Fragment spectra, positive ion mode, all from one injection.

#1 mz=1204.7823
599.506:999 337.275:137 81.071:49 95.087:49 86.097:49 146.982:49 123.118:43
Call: Best ion formula, uncertain: C63H116NO16P2+. Another ion of the same compound would help confirm this. Some main peaks are unassigned, so the spectrum may be mixed. Eluted at 687 s. Collision energy 25.

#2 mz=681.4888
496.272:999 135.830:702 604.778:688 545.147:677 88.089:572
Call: Composition C41H70KO5+; not identified further. Another ion of the same compound would help confirm this. Eluted at 684 s. Collision energy 25.

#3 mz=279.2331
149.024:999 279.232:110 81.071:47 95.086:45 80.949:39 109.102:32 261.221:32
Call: Composition C18H31O2+; not identified further. This scan alone may not settle the call. Some main peaks are unassigned, so the spectrum may be mixed. The spectrum may be mixed. Eluted at 688 s. Collision energy 25.

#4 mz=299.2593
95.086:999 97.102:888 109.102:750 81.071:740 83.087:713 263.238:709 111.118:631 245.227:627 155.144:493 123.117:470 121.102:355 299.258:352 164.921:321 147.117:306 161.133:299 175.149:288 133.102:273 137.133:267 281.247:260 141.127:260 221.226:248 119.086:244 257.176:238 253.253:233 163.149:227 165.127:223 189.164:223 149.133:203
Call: Ion C18H35O3+, likely [M+H]+ of C18H34O3; structure open. Eluted at 687 s. Collision energy 25.
Structure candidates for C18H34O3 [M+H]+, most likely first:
  FA 18:1+1O, CCCCCCCCC1OC1CCCCCCCC(=O)O (11%)
  10-Oxooctadecanoic acid, CCCCCCCCC(=O)CCCCCCCCC(=O)O (5%)
  12-Oxooctadecanoic acid, CCCCCCC(=O)CCCCCCCCCCC(=O)O (4%)
  other (80%)
Assigned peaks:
  299.258 C18H35O3+ precursor
  263.238 C18H31O+ loss of 2 H2O
  163.149 C12H19+
  161.133 C12H17+
  155.144 C10H19O+
  147.117 C11H15+
  137.133 C10H17+
  133.102 C10H13+
  123.117 C9H15+
  121.102 C9H13+
  119.086 C9H11+
  111.118 C8H15+
  109.102 C8H13+
  97.102 C7H13+
  95.086 C7H11+
  83.087 C6H11+
  81.071 C6H9+

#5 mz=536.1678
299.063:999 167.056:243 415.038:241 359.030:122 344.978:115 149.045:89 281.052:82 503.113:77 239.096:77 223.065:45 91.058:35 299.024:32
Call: Reads as siloxane background ion. Eluted at 682 s. Collision energy 25.

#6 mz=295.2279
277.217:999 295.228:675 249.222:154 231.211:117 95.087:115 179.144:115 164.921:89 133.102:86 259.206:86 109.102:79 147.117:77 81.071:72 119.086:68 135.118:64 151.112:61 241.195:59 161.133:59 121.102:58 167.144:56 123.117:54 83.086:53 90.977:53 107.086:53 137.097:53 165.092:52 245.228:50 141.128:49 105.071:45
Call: Composition C18H31O3+; not identified further. Eluted at 694 s. Collision energy 25.

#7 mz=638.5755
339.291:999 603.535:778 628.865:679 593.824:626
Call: Composition C39H76NO5+; not identified further. Eluted at 684 s. Collision energy 25.

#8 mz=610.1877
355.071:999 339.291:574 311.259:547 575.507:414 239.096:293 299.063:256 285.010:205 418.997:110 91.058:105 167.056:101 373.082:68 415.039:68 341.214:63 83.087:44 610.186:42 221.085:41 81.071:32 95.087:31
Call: Reads as siloxane background ion. This scan alone may not settle the call. The spectrum may be mixed. Eluted at 687 s. Collision energy 25.

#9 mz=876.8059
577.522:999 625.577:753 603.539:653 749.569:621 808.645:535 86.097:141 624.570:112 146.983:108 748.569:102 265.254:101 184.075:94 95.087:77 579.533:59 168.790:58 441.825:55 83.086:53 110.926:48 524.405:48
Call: Composition C55H106NO6+; not identified further. Eluted at 691 s. Collision energy 25.

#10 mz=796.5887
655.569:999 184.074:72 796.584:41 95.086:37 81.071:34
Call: Composition C45H83NO8P+; not identified further. Eluted at 688 s. Collision energy 25.

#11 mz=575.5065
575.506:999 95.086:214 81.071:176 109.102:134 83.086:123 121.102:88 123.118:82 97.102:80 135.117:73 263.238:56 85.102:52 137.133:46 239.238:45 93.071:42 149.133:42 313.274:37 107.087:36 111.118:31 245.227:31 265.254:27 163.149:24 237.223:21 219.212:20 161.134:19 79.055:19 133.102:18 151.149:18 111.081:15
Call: Ion C37H67O4+, likely [M+H-H2O]+ of C37H68O5; structure open. Class: Glycerolipids. Eluted at 689 s. Collision energy 25.
Assigned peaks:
  575.506 C37H67O4+ precursor
  265.254 C18H33O+
  237.223 C16H29O+
  219.212 C16H27+
  163.149 C12H19+
  161.134 C12H17+
  151.149 C11H19+
  149.133 C11H17+
  137.133 C10H17+
  135.117 C10H15+
  133.102 C10H13+
  123.118 C9H15+
  121.102 C9H13+
  111.118 C8H15+
  111.081 C7H11O+
  109.102 C8H13+
  107.087 C8H11+
  97.102 C7H13+
  95.086 C7H11+
  93.071 C7H9+
  85.102 C6H13+
  83.086 C6H11+
  81.071 C6H9+
  79.055 C6H7+

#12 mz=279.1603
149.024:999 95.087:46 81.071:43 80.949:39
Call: Ion C16H23O4+, likely [M+H]+ of C16H22O4; structure open. Eluted at 692 s. Collision energy 25.
Structure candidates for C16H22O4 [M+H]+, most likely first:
  Dibutyl phthalate, CCCCOC(=O)c1ccccc1C(=O)OCCCC (30%)
  Diisobutyl phthalate, CC(C)COC(=O)c1ccccc1C(=O)OCC(C)C (8%)
  other (62%)
Assigned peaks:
  149.024 C8H5O3+
  95.087 C7H11+
  81.071 C6H9+

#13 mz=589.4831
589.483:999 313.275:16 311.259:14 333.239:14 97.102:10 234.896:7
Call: Best ion formula, uncertain: C35H66NaO5+. Eluted at 684 s. Collision energy 25.

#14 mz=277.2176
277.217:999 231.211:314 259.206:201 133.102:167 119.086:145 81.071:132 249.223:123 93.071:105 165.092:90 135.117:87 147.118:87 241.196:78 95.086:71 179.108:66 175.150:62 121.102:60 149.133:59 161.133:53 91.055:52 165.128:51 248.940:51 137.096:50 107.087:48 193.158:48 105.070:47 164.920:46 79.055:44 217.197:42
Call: Composition C18H29O2+; not identified further. Eluted at 690 s. Collision energy 25.
Assigned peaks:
  277.217 C18H29O2+ precursor
  249.223 C17H29O+ loss of CO
  241.196 C18H25+ loss of 2 H2O
  217.197 C16H25+ loss of C2H4O2
  179.108 C11H15O2+ loss of C7H14
  175.150 C13H19+
  165.092 C10H13O2+
  161.133 C12H17+
  149.133 C11H17+
  147.118 C11H15+
  137.096 C9H13O+
  135.117 C10H15+
  133.102 C10H13+
  121.102 C9H13+
  119.086 C9H11+
  107.087 C8H11+
  105.070 C8H9+
  95.086 C7H11+
  93.071 C7H9+
  91.055 C7H7+
  81.071 C6H9+
  79.055 C6H7+

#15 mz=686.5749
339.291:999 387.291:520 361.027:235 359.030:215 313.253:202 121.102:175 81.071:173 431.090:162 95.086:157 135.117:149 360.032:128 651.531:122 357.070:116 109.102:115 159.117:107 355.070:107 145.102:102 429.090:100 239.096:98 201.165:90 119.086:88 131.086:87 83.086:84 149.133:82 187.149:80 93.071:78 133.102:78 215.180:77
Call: Composition C43H76NO5+; not identified further. Eluted at 682 s. Collision energy 25.

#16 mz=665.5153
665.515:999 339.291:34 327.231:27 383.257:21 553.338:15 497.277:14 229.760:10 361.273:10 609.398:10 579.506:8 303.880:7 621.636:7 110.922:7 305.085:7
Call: Composition C41H70NaO5+; not identified further. Another ion of the same compound would help confirm this. Eluted at 688 s. Collision energy 25.

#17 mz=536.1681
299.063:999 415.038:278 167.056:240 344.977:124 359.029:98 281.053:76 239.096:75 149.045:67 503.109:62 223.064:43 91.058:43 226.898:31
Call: Reads as siloxane background ion. Eluted at 689 s. Collision energy 25.

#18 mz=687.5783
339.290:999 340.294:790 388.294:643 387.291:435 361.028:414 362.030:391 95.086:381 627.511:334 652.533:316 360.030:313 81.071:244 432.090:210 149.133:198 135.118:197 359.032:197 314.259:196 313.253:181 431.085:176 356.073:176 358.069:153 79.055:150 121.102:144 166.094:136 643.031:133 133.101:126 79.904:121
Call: Composition C43H76NO5+; not identified further. What was isolated is the M+1 isotope of that ion. Eluted at 686 s. Collision energy 25.

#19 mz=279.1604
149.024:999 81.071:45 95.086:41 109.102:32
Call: Ion C16H23O4+, likely [M+H]+ of C16H22O4; structure open. Class: Benzene and substituted derivatives. Eluted at 685 s. Collision energy 25.
Structure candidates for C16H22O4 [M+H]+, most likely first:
  Dibutyl phthalate, CCCCOC(=O)c1ccccc1C(=O)OCCCC (30%)
  Diisobutyl phthalate, CC(C)COC(=O)c1ccccc1C(=O)OCC(C)C (7%)
  MEHP, CCCCC(CC)COC(=O)c1ccccc1C(=O)O (5%)
  other (58%)
Assigned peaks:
  149.024 C8H5O3+
  95.086 C7H11+
  81.071 C6H9+

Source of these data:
Species: Mus musculus
Instrument: Thermo Q Exactive Plus Orbitrap
Method: positive mode, reversed phase C18
Time: 16 weeks
Treatment: high-fat diet
Material: liver
Genotype: wild type
This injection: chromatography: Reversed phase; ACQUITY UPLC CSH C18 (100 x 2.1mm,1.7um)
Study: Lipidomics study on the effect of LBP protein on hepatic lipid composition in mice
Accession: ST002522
